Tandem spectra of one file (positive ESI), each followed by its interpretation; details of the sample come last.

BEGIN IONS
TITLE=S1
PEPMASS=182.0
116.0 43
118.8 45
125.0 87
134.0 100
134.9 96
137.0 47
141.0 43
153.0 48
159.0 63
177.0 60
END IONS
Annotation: Reads as inorganic or metal-containing ion. Elutes at 4.3 min.

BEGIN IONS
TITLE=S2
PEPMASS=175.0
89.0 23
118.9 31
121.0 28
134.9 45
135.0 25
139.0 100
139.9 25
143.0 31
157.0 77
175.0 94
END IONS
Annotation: Reads as inorganic or metal-containing ion. Elutes at 4.0 min.

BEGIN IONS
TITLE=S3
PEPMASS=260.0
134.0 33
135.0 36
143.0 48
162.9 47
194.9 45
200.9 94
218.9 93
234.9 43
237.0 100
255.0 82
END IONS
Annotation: Reads as inorganic or metal-containing ion. Elutes at 4.3 min.

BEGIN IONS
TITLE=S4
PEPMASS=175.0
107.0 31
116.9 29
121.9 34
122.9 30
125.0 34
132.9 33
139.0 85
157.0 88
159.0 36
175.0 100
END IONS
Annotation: Reads as inorganic or metal-containing ion. Elutes at 4.3 min.

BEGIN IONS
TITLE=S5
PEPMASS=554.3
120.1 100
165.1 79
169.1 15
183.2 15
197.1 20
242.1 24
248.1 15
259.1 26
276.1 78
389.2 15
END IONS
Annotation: Ion formula probably C29H40N5O6+. This spectrum alone may not be enough to confirm it. Elutes at 4.0 min.

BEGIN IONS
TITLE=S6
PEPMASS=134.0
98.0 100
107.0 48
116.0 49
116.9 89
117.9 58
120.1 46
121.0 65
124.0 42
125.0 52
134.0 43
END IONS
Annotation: Reads as inorganic or metal-containing ion. Elutes at 4.0 min.

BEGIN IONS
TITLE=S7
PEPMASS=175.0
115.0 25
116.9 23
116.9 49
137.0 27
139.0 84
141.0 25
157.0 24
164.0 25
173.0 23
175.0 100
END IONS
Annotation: Reads as inorganic or metal-containing ion. Elutes at 4.2 min.

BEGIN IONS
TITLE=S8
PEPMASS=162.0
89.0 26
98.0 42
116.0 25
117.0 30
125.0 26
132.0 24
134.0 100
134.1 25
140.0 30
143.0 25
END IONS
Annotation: Reads as inorganic or metal-containing ion. Elutes at 4.0 min.

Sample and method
Species: Homo sapiens
Acquired on: maXis
This injection: clinical group: cystic fibrosis; extract: ethyl acetate then methanol; method: maXis qTOF, positive mode; material: sputum
Project: 4y longitudinal
Repository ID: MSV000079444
